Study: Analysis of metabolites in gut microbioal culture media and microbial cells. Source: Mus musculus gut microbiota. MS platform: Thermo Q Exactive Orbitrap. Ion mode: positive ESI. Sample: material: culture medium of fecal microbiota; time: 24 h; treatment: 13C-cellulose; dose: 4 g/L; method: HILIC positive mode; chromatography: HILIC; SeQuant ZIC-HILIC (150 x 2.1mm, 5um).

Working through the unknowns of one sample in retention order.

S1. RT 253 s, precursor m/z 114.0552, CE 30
strong (>30%): 68.0502 [C4H6N+] 70.0658 [C4H8N+] 71.0499 [C4H7O+] 72.0815 86.0605 [C4H8NO+] 114.0551 [precursor]
medium (5-30%): 55.0187 [C3H3O+] 55.0551 [C4H7+] 67.0550 72.0451 [C3H6NO+] 95.0496 95.0608 96.0812 112.0395
ID: C5H8NO2+; most likely C5H7NO2 as [M+H]+. No structure assigned. Estimated probability 0.79.

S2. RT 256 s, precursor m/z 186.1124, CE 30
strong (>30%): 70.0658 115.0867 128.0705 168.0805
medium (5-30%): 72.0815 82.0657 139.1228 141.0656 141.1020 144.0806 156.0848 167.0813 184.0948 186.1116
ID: The ion is C9H16NO3+. The spectrum may be mixed.

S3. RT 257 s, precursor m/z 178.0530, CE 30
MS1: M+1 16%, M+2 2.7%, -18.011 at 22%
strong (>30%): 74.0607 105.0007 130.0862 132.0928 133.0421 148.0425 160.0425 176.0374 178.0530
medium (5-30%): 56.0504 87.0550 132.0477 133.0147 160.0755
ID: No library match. No confident formula. Losses from the precursor: H2O to 160.0425, CH2O to 148.0425, CH2O2 to 132.0477. Fragments with one fitting formula: 130.0862 C6H12NO2+, 74.0607 C3H8NO+.

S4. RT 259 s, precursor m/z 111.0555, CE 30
strong (>30%): 83.0609 [C4H7N2+] 111.0555 [precursor]
medium (5-30%): 55.0551 [C4H7+] 70.0658 82.0531 82.0657 83.0497 84.0813 93.0451 [C5H5N2+] 95.0244 [C4H3N2O+] 95.0608
weak (<5%): 56.0503 [C3H6N+] 67.0550 109.0763
ID: C5H7N2O+; most likely C5H6N2O as [M+H]+. No structure assigned. This scan alone may not settle the call. Estimated probability 0.72. The spectrum may be mixed.

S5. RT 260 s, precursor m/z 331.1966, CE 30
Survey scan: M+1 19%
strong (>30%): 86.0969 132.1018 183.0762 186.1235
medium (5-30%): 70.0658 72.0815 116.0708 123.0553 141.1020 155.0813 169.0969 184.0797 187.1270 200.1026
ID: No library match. Tentative formulas, best first: C14H27N4O5+ (score 0.20, explains 90%). Fragments with one fitting formula: 132.1018 C6H14NO2+, 123.0553 C6H7N2O+, 116.0708 C5H10NO2+, 86.0969 C5H12N+, 72.0815 C4H10N+, 70.0658 C4H8N+. Possible markers: 86.0969 (leucine or isoleucine immonium).

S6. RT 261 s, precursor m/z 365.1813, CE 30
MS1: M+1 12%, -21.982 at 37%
strong (>30%): 110.0715 [C5H8N3+] 120.0809 [C8H10N+] 166.0861 [C9H12NO2+] 183.0762 [C8H11N2O3+] 223.1550 251.1498 [C12H19N4O2+]
medium (5-30%): 70.0658 [C4H8N+] 86.0969 [C5H12N+] 116.0707 [C5H10NO2+] 132.1018 [C6H14NO2+] 138.0660 [C6H8N3O+] 178.1335 [C10H16N3+] 200.1028 [C8H14N3O3+] 229.1544 [C11H21N2O3+]
ID: Ion formula probably C17H25N4O5+. The call may need more than this one scan. Estimated probability 0.77.

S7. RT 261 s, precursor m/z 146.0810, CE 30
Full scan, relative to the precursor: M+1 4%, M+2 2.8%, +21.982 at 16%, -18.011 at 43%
strong (>30%): 86.0605 [C4H8NO+] 98.0604 [C5H8NO+] 100.0219 100.0760 [C5H10NO+] 100.1124 144.0654 146.0809 [precursor]
medium (5-30%): 72.0815 [C4H10N+] 74.0607 [C3H8NO+] 82.0657 [C5H8N+] 86.9904 101.0171 105.0007 128.0706 [C6H10NO2+]
ID: C6H12NO3+; most likely C6H11NO3 as [M+H]+. No structure assigned. Estimated probability 0.93.

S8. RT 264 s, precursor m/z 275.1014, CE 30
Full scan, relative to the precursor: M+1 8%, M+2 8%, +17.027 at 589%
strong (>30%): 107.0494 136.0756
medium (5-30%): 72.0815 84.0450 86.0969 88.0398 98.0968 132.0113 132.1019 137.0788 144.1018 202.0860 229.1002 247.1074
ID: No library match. No confident formula. Losses from the precursor: CO to 247.1074. Fragments with one fitting formula: 144.1018 C7H14NO2+, 136.0756 C8H10NO+, 132.1019 C6H14NO2+, 107.0494 C7H7O+, 98.0968 C6H12N+, 88.0398 C3H6NO2+, 86.0969 C5H12N+, 84.0450 C4H6NO+, 72.0815 C4H10N+. Possible markers: 136.0756 (tyrosine immonium), 84.0450 (glutamate or glutamine fragment).

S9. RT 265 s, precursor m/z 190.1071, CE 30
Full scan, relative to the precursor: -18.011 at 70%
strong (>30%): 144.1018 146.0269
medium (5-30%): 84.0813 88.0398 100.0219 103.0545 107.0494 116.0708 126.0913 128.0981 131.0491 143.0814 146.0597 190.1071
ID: The ion is C8H16NO4+. Much of the strong signal is not assigned to this ion.

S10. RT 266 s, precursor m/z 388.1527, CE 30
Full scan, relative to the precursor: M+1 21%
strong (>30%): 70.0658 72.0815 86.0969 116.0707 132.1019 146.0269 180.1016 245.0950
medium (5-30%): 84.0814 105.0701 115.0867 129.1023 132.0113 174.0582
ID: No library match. Tentative formulas, best first: C16H26N3O6S+ (score 0.13, explains 94%). Fragments with one fitting formula: 132.1019 C6H14NO2+, 129.1023 C6H13N2O+, 116.0707 C5H10NO2+, 115.0867 C5H11N2O+, 105.0701 C8H9+, 86.0969 C5H12N+, 84.0814 C5H10N+, 72.0815 C4H10N+, 70.0658 C4H8N+. Possible markers: 86.0969 (leucine or isoleucine immonium), 84.0814 (lysine or pipecolate immonium), 70.0658 (proline immonium).

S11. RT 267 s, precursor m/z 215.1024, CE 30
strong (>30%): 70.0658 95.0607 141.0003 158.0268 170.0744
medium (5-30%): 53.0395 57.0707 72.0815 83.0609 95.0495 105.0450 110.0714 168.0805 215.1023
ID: The ion is C9H15N2O4+. This ion alone may not settle the call. The spectrum may be mixed.

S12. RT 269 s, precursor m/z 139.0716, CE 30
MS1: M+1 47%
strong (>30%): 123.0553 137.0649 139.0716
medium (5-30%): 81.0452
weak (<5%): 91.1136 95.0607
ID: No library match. No confident formula.

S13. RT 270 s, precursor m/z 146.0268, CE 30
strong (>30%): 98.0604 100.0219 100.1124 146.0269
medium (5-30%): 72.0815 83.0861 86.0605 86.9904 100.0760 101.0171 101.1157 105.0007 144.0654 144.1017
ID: C5H8NO2S+; most likely C5H7NO2S as [M+H]+. No structure assigned. The spectrum may be mixed.

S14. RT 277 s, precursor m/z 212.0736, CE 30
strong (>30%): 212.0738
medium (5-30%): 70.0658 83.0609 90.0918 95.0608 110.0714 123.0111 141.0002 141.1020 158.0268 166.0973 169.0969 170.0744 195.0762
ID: Ion formula probably C10H14NO2S+. The call may need more than this one scan. The spectrum may be mixed.

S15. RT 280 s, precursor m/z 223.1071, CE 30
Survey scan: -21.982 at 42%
strong (>30%): 123.0553 [C6H7N2O+] 206.0921 223.1073 [precursor]
medium (5-30%): 87.0445 [C4H7O2+] 112.0217 132.0806 [C9H10N+] 137.1072 [C8H13N2+] 146.0710 158.0268 165.0544 [C9H9O3+] 178.0860 [C10H12NO2+] 178.1334
weak (<5%): 175.0866 [C10H11N2O+] 176.0736
ID: Ion formula probably C11H15N2O3+. This ion alone may not settle the call. Estimated probability 0.77.

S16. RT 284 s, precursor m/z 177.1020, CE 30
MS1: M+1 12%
strong (>30%): 128.1076 160.0755 [C10H10NO+]
medium (5-30%): 86.0606 [C4H8NO+] 116.0707 129.1050 130.0862 132.0807 [C9H10N+] 133.0147 160.0427 161.0788 177.1020 [precursor]
weak (<5%): 112.0759 [C6H10NO+] 114.0374 158.0811
ID: C10H13N2O+; most likely C10H12N2O as [M+H]+. No structure assigned. Likely class: Indoles and derivatives. Estimated probability 0.85.

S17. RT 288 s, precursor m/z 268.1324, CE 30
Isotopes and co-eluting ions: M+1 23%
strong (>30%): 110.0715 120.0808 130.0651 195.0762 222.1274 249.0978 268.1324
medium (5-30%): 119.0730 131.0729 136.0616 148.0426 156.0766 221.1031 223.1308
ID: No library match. Tentative formulas, best first: C17H18NO2+ (score 0.84, explains 42%). Top candidate: [M+H]+ of C17H17NO2. Assuming C17H18NO2+: assigned ions: 222.1274 C16H16N+, 130.0651 C9H8N+, 120.0808 C8H10N+. Losses from the precursor: CH2O2 to 222.1274.

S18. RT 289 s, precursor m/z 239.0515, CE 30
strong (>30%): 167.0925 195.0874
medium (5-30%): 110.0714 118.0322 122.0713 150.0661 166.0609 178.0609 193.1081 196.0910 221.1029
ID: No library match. No confident formula. The spectrum may be mixed.

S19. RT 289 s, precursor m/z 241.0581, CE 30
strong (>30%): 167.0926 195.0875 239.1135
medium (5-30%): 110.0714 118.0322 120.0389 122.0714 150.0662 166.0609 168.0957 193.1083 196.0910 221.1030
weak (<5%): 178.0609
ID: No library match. No confident formula. Fragments with one fitting formula: 122.0714 C6H8N3+, 110.0714 C5H8N3+.

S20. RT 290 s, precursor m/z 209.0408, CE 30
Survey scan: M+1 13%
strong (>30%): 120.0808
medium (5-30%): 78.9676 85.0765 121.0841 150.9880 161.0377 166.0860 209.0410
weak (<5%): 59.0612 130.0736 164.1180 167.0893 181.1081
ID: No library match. No confident formula.

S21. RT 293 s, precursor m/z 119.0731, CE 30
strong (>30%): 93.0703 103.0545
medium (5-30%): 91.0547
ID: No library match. No confident formula. Fragments with one fitting formula: 103.0545 C8H7+, 91.0547 C7H7+.

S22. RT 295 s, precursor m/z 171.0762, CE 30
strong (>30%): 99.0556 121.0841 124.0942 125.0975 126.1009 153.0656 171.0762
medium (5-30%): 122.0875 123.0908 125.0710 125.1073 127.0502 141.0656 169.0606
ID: C7H11N2O3+; most likely C7H10N2O3 as [M+H]+. No structure assigned. The spectrum may be mixed.

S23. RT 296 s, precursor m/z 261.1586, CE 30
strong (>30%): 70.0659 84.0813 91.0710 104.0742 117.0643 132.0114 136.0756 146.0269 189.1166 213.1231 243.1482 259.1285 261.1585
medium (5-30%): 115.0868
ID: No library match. No confident formula. Losses from the precursor: H2O to 243.1482. Fragments with one fitting formula: 136.0756 C8H10NO+, 115.0868 C5H11N2O+, 84.0813 C5H10N+, 70.0659 C4H8N+. Possible markers: 136.0756 (tyrosine immonium), 84.0813 (lysine or pipecolate immonium), 70.0659 (proline immonium).

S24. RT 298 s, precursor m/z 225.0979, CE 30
strong (>30%): 178.0860 [C8H10N4O+•] 208.0714 [C9H10N3O3+] 225.0978 [precursor]
medium (5-30%): 110.0714 [C5H8N3+] 123.0553 [C6H7N2O+] 131.0564 132.0807 166.0610 [C7H8N3O2+] 167.0925 [C7H11N4O+] 179.0921 [C8H11N4O+] 195.0875 [C8H11N4O2+] 197.1031 [C8H13N4O2+] 207.0873 [C9H11N4O2+] 223.1073
ID: C9H13N4O3+; most likely C9H12N4O3 as [M+H]+. No structure assigned. Estimated probability 0.90.
Candidates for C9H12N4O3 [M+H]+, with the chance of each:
0.15 O=C1NC(Cc2cnc[nH]2)C(=O)NC1CO (in silico)
0.85 none of these

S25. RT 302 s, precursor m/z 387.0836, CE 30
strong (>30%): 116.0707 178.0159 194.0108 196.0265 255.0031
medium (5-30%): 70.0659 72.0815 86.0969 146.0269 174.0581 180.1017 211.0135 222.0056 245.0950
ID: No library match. No confident formula. Fragments with one fitting formula: 116.0707 C5H10NO2+, 86.0969 C5H12N+, 72.0815 C4H10N+, 70.0659 C4H8N+. Possible markers: 70.0659 (proline immonium).

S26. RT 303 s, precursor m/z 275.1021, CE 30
strong (>30%): 102.0375 132.0113 159.0915 [C10H11N2+] 202.0860 [C12H12NO2+] 229.1001
medium (5-30%): 84.0813 [C5H10N+] 88.0398 [C3H6NO2+] 98.0968 123.0791 144.1018 158.0745 184.0755 [C12H10NO+] 203.0894 258.0757 [C14H12NO4+]
ID: Ion formula probably C14H15N2O4+. The call may need more than this one scan. Estimated probability 0.69.

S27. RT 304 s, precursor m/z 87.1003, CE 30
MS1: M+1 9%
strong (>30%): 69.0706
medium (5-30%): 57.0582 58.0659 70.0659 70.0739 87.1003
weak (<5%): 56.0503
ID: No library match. No confident formula.

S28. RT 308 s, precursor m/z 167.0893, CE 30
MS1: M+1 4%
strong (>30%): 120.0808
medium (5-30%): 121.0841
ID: [M+H]+ of C9H11NO2, probably Phenylalanine, NC(Cc1ccccc1)C(=O)O. Likely class: Carboxylic acids and derivatives. The selected precursor is its M+1 isotope peak. Estimated probability 0.86.

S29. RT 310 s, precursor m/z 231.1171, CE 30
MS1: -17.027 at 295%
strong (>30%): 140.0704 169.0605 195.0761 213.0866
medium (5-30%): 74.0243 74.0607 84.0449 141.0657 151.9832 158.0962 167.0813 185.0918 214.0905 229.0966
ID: Ion formula probably C9H16N3O4+. The selected precursor is its M+1 isotope peak. Estimated probability 0.84.
